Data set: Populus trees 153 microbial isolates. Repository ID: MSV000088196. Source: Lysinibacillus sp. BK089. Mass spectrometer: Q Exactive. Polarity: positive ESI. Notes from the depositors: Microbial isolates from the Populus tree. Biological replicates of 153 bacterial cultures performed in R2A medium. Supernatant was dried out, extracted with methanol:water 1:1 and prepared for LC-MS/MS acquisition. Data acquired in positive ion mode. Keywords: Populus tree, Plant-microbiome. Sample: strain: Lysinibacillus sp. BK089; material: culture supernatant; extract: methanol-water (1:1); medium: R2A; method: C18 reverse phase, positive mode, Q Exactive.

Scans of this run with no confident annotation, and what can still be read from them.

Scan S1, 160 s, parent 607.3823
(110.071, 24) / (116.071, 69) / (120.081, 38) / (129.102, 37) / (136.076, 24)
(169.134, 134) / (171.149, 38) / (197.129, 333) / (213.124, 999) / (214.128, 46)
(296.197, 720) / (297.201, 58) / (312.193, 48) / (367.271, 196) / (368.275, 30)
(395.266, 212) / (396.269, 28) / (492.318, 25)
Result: Tentatively CC(C)C(NC(=O)C1CCCN1)C(=O)NC(C(=O)NC(C(=O)N1CCCC1C(=O)N1CCCC1C(=O)O)C(C)C)C(C)C or a related isomer (C30H50N6O7, [M+H]+). Class: Polypeptides.
Fragment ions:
  116.071 C5H10NO2+
  169.134 C9H17N2O+
  197.129 C10H17N2O2+
  213.124 C10H17N2O3+
  296.197 C15H26N3O3+
  312.193 C15H26N3O4+
  395.266 C20H35N4O4+
Ranked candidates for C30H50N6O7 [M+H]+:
  CC(C)C(NC(=O)C1CCCN1)C(=O)NC(C(=O)NC(C(=O)N1CCCC1C(=O)N1CCCC1C(=O)O)C(C)C)C(C)C: 65%
  CC(C)C(N)C(=O)N1CCCC1C(=O)NC(C(=O)NC(C(=O)N1CCCC1C(=O)N1CCCC1C(=O)O)C(C)C)C(C)C (in silico): 4%
  not listed: 31%

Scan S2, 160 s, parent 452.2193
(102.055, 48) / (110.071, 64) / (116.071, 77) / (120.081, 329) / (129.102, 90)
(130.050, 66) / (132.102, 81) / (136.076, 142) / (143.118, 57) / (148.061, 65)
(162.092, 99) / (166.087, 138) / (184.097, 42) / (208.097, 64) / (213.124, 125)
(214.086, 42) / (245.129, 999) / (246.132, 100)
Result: Best ion formula, uncertain: C25H30N3O5+.
Fragment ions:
  102.055 C4H8NO2+
  110.071 C5H8N3+
  116.071 C5H10NO2+
  130.050 C5H8NO3+
  132.102 C6H14NO2+
  136.076 C8H10NO+
  143.118 C7H15N2O+
  148.061 C5H10NO4+
  162.092 C10H12NO+
  166.087 C9H12NO2+
  184.097 C9H14NO3+
  208.097 C11H14NO3+
  213.124 C10H17N2O3+
  214.086 C13H12NO2+
  245.129 C14H17N2O2+

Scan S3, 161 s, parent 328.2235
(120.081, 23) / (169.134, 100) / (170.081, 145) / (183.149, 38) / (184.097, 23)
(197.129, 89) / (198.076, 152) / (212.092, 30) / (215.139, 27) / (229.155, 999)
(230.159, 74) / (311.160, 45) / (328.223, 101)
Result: Likely formula C16H29N3O4 ([M+H]+, ion C16H30N3O4+). Class: Carboxylic acids and derivatives.
Fragment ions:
  169.134 C9H17N2O+
  170.081 C8H12NO3+
  197.129 C10H17N2O2+
  198.076 C9H12NO4+
  229.155 C11H21N2O3+ (loss of C5H9NO)
  328.223 precursor
Ranked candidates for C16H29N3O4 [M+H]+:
  Diprotin B, CC(C)CC(NC(=O)C1CCCN1C(=O)C(N)C(C)C)C(=O)O: 19%
  CCC(C)C(NC(=O)C1CCCN1C(=O)C(N)C(C)C)C(=O)O: 9%
  not listed: 72%

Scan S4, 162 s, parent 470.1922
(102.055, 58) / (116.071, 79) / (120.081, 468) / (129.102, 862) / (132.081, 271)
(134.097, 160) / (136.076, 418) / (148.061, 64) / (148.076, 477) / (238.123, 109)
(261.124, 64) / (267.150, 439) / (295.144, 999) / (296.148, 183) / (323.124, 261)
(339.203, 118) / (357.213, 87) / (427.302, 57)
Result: Likely formula C24H27N3O7 ([M+H]+, ion C24H28N3O7+).
Fragment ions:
  102.055 C4H8NO2+
  116.071 C5H10NO2+
  132.081 C9H10N+
  134.097 C9H12N+
  136.076 C8H10NO+
  148.061 C5H10NO4+
  148.076 C9H10NO+
  238.123 C16H16NO+
  261.124 C14H17N2O3+
  267.150 C17H19N2O+
  295.144 C18H19N2O2+
  323.124 C15H19N2O6+

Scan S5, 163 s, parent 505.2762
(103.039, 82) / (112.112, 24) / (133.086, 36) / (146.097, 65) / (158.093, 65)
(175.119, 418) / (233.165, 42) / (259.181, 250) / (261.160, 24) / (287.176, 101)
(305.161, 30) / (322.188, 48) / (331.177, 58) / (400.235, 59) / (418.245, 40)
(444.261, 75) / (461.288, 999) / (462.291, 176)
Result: Likely formula C24H36N6O6 ([M+H]+, ion C24H37N6O6+).
Fragment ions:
  103.039 C4H7O3+
  146.097 C10H12N+
  158.093 C6H12N3O2+
  175.119 C6H15N4O2+
  233.165 C14H21N2O+
  259.181 C16H23N2O+
  287.176 C17H23N2O2+
  322.188 C15H24N5O3+
  331.177 C17H23N4O3+
  400.235 C21H30N5O3+
  444.261 C23H34N5O4+ (loss of CH3NO2)
  461.288 C23H37N6O4+ (loss of CO2)

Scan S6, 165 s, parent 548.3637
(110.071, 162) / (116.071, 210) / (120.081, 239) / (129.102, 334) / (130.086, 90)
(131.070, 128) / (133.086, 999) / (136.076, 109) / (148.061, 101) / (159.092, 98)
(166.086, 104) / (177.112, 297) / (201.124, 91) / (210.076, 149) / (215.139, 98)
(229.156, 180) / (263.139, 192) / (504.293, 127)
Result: By mass alone: 159.092 C10H11N2+, 136.076 C8H10NO+, 133.086 C6H13O3+, 131.070 C6H11O3+, 130.086 C6H12NO2+, 116.071 C5H10NO2+, 110.071 C5H8N3+. No formula scored well. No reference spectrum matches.

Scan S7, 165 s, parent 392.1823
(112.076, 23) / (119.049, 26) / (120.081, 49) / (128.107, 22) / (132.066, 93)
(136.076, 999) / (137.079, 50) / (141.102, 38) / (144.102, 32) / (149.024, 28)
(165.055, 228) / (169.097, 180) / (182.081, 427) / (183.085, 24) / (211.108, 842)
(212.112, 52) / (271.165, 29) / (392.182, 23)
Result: Likely formula C19H25N3O6 ([M+H]+, ion C19H26N3O6+).
Fragment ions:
  132.066 C5H10NO3+
  136.076 C8H10NO+
  165.055 C9H9O3+
  169.097 C8H13N2O2+
  182.081 C9H12NO3+
  211.108 C10H15N2O3+
  392.182 precursor

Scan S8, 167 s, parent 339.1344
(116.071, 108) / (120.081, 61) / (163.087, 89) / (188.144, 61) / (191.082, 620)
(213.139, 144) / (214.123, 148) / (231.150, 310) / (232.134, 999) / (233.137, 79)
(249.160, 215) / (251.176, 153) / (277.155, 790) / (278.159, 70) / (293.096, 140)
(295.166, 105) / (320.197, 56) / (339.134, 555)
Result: Best ion formula, uncertain: C19H19N2O4+. This scan alone may not settle the call.

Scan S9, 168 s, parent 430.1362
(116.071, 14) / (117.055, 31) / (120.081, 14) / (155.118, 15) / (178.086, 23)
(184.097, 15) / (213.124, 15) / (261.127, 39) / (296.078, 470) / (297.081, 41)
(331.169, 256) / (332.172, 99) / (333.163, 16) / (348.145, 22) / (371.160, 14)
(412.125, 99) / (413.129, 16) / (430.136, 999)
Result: [M+H]+ of C19H19N5O7; best candidate, uncertain: O=c1[nH]c(=O)c2nc(-c3c[nH]c4ccccc34)c(=O)n(CC(O)C(O)C(O)CO)c2[nH]1. Class: Pteridines and derivatives.
Fragment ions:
  117.055 C5H9O3+
  178.086 C10H12NO2+
  296.078 C14H10N5O3+
  412.125 C19H18N5O6+ (loss of H2O)
  430.136 precursor
Ranked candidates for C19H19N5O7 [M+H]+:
  O=c1[nH]c(=O)c2nc(-c3c[nH]c4ccccc34)c(=O)n(CC(O)C(O)C(O)CO)c2[nH]1: 54%
  not listed: 46%

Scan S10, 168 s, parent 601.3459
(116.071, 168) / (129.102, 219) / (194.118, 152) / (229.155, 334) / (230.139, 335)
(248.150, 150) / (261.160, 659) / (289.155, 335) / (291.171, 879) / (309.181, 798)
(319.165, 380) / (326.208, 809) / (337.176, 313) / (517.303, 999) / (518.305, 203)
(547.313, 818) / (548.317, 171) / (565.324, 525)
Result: Likely formula C28H48N4O10 ([M+H]+, ion C28H49N4O10+).
Fragment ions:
  116.071 C5H10NO2+
  194.118 C11H16NO2+
  229.155 C11H21N2O3+
  230.139 C11H20NO4+
  248.150 C11H22NO5+
  261.160 C15H21N2O2+
  289.155 C16H21N2O3+
  291.171 C16H23N2O3+
  309.181 C16H25N2O4+
  319.165 C17H23N2O4+
  326.208 C16H28N3O4+
  337.176 C17H25N2O5+
  547.313 C28H43N4O7+ (loss of 3 H2O)
  565.324 C28H45N4O8+ (loss of 2 H2O)

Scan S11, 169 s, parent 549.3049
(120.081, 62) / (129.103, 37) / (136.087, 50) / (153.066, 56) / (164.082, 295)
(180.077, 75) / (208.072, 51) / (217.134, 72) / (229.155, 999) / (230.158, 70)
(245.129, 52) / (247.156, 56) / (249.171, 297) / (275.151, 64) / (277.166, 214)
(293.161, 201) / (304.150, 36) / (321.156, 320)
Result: Likely formula C26H40N6O7 ([M+H]+, ion C26H41N6O7+).
Fragment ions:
  136.087 C7H10N3+
  153.066 C7H9N2O2+
  164.082 C8H10N3O+
  180.077 C8H10N3O2+
  208.072 C9H10N3O3+
  217.134 C13H17N2O+
  229.155 C11H21N2O3+
  245.129 C14H17N2O2+
  247.156 C13H19N4O+
  249.171 C13H21N4O+
  275.151 C14H19N4O2+
  277.166 C14H21N4O2+
  293.161 C14H21N4O3+
  321.156 C15H21N4O4+

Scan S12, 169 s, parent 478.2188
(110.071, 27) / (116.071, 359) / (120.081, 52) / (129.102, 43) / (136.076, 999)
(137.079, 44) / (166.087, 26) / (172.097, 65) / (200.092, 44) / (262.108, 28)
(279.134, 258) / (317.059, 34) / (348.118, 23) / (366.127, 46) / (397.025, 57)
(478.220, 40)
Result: Likely formula C23H31N3O8 ([M+H]+, ion C23H32N3O8+). This scan alone may not settle the call.
Fragment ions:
  116.071 C5H10NO2+
  136.076 C8H10NO+
  172.097 C8H14NO3+
  200.092 C9H14NO4+
  279.134 C14H19N2O4+
  478.220 precursor

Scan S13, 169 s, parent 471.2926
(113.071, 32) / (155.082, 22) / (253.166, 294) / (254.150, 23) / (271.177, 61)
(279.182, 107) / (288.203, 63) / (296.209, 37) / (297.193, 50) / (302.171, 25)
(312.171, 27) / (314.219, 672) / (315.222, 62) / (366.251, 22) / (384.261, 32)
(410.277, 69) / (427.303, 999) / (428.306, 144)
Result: Mass differences fit CO2 to 427.303. No formula scored well. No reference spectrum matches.

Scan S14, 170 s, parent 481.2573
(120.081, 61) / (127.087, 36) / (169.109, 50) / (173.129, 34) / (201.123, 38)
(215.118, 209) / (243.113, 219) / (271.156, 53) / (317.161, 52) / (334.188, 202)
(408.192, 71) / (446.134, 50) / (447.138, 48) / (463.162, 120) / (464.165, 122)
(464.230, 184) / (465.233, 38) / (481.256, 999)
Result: Best ion formula, uncertain: C25H33N6O4+.
Fragment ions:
  127.087 C6H11N2O+
  169.109 C7H13N4O+
  173.129 C8H17N2O2+
  201.123 C9H17N2O3+
  215.118 C13H15N2O+
  243.113 C14H15N2O2+
  271.156 C15H19N4O+
  317.161 C16H21N4O3+
  334.188 C16H24N5O3+
  408.192 C23H26N3O4+ (loss of C2H7N3)
  464.230 C25H30N5O4+ (loss of NH3)
  481.256 precursor

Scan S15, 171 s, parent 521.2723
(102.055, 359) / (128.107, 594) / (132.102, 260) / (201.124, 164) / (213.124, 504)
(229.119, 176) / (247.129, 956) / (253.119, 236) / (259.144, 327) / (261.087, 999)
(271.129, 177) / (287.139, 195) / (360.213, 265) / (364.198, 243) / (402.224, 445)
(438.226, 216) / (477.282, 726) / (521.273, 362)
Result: Best ion formula, uncertain: C23H41N2O11+. This scan alone may not settle the call.
Fragment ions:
  102.055 C4H8NO2+
  128.107 C7H14NO+
  132.102 C6H14NO2+
  201.124 C9H17N2O3+
  213.124 C10H17N2O3+
  229.119 C10H17N2O4+
  247.129 C10H19N2O5+
  253.119 C12H17N2O4+
  259.144 C15H19N2O2+
  261.087 C13H13N2O4+
  271.129 C12H19N2O5+
  364.198 C16H30NO8+
  402.224 C20H34O8+•
  477.282 C22H41N2O9+ (loss of CO2)
  521.273 precursor

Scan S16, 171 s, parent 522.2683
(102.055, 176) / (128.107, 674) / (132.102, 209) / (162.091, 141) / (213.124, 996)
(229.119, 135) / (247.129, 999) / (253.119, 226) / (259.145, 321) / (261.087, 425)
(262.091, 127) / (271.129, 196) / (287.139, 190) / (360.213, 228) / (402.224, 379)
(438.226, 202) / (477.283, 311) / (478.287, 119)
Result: By mass alone: 132.102 C6H14NO2+, 128.107 C7H14NO+, 102.055 C4H8NO2+. No formula scored well. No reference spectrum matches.

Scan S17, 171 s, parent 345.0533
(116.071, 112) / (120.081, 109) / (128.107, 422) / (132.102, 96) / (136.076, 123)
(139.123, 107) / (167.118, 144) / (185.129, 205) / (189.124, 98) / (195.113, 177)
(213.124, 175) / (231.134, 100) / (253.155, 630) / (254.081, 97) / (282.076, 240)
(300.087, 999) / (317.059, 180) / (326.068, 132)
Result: Likely metal adduct ion.

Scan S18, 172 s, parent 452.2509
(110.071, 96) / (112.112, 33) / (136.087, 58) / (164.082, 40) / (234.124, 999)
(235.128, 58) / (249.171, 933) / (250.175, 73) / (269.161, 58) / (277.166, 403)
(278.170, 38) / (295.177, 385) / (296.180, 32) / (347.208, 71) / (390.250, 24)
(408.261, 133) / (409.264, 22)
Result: Best ion formula, uncertain: C21H34N5O6+.
Fragment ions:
  110.071 C5H8N3+
  136.087 C7H10N3+
  234.124 C12H16N3O2+
  249.171 C13H21N4O+
  269.161 C12H21N4O3+
  277.166 C14H21N4O2+
  295.177 C14H23N4O3+
  347.208 C18H27N4O3+
  408.261 C20H34N5O4+ (loss of CO2)

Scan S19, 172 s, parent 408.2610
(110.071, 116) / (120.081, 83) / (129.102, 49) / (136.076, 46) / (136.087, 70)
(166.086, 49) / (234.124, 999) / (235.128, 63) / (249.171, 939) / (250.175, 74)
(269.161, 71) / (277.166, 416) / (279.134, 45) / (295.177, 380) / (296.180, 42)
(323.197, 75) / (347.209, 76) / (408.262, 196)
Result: Likely formula C20H33N5O4 ([M+H]+, ion C20H34N5O4+).
Fragment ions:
  110.071 C5H8N3+
  136.076 C8H10NO+
  136.087 C7H10N3+
  166.086 C9H12NO2+
  234.124 C12H16N3O2+
  249.171 C13H21N4O+
  269.161 C12H21N4O3+
  277.166 C14H21N4O2+
  279.134 C14H19N2O4+
  295.177 C14H23N4O3+
  323.197 C17H27N2O4+ (loss of C3H7N3)
  347.209 C18H27N4O3+ (loss of C2H7NO)
  408.262 precursor

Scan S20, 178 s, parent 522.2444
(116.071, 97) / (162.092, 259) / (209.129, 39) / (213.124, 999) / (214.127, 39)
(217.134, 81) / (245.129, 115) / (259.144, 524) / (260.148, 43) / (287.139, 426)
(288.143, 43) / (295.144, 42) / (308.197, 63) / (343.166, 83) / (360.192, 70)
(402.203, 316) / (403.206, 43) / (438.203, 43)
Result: Best ion formula, uncertain: C25H36N3O9+.
Fragment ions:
  116.071 C5H10NO2+
  162.092 C10H12NO+
  213.124 C10H17N2O3+
  217.134 C13H17N2O+
  245.129 C14H17N2O2+
  259.144 C15H19N2O2+
  287.139 C16H19N2O3+
  295.144 C18H19N2O2+
  308.197 C16H26N3O3+
  343.166 C19H23N2O4+
  360.192 C19H26N3O4+
  402.203 C21H28N3O5+
  438.203 C24H28N3O5+ (loss of CH8O4)

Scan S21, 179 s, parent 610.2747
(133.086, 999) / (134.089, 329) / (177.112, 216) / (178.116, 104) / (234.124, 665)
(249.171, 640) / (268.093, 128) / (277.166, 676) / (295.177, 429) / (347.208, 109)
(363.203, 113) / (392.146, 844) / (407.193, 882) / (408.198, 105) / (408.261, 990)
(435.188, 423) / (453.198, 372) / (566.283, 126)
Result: By mass alone: 133.086 C6H13O3+. No formula scored well. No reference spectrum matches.

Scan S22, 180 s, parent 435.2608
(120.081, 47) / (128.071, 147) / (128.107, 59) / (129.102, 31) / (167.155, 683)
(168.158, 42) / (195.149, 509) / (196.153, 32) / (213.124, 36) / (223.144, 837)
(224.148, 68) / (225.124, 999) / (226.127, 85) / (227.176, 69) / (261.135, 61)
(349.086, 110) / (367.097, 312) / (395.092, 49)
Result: Likely formula C22H34N4O5 ([M+H]+, ion C22H35N4O5+).
Fragment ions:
  128.071 C6H10NO2+
  128.107 C7H14NO+
  167.155 C10H19N2+
  195.149 C11H19N2O+
  223.144 C12H19N2O2+
  225.124 C11H17N2O3+
  227.176 C12H23N2O2+
  261.135 C13H17N4O2+

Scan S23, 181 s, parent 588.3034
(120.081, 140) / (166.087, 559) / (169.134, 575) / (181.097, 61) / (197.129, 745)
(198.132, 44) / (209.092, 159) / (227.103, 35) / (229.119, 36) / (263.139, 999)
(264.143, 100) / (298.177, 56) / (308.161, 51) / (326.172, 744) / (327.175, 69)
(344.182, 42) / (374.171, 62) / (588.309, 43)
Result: Likely CC(C)C(NC(=O)C1CCCN1)C(=O)NC(CCC(=O)O)C(=O)N1CCCC1C(=O)NC(Cc1ccccc1)C(=O)O or a close isomer (C29H41N5O8, [M+H]+). Class: Polypeptides.
Fragment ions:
  166.087 C9H12NO2+
  169.134 C9H17N2O+
  181.097 C9H13N2O2+
  197.129 C10H17N2O2+
  209.092 C10H13N2O3+
  263.139 C14H19N2O3+
  298.177 C14H24N3O4+
  308.161 C15H22N3O4+
  326.172 C15H24N3O5+
  344.182 C15H26N3O6+
  374.171 C19H24N3O5+
  588.309 precursor
Ranked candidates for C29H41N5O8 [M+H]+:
  CC(C)C(NC(=O)C1CCCN1)C(=O)NC(CCC(=O)O)C(=O)N1CCCC1C(=O)NC(Cc1ccccc1)C(=O)O: 80%
  not listed: 20%

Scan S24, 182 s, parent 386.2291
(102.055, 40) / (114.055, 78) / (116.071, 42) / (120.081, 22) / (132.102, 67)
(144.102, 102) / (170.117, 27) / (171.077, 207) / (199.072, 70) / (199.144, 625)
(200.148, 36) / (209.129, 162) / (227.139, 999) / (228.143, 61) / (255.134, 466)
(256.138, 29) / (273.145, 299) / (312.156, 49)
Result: Likely formula C18H31N3O6 ([M+H]+, ion C18H32N3O6+).
Fragment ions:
  114.055 C5H8NO2+
  116.071 C5H10NO2+
  132.102 C6H14NO2+
  144.102 C7H14NO2+
  171.077 C7H11N2O3+
  199.072 C8H11N2O4+
  199.144 C10H19N2O2+
  209.129 C11H17N2O2+
  227.139 C11H19N2O3+
  255.134 C12H19N2O4+
  273.145 C12H21N2O5+
  312.156 C14H22N3O5+ (loss of C4H10O)

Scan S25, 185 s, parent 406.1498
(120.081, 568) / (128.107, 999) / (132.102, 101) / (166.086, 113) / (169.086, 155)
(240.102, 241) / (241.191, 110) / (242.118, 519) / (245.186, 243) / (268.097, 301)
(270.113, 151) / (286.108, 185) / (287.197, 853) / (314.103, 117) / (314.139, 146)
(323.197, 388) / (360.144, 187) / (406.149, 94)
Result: Best ion formula, uncertain: C20H24NO8+.
Fragment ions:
  128.107 C7H14NO+
  132.102 C6H14NO2+
  166.086 C9H12NO2+
  169.086 C9H13O3+
  240.102 C15H14NO2+
  242.118 C15H16NO2+
  268.097 C16H14NO3+
  270.113 C16H16NO3+
  286.108 C16H16NO4+
  314.103 C17H16NO5+ (loss of C3H8O3)
  314.139 C18H20NO4+ (loss of C2H4O4)
  360.144 C19H22NO6+ (loss of CH2O2)
  406.149 precursor
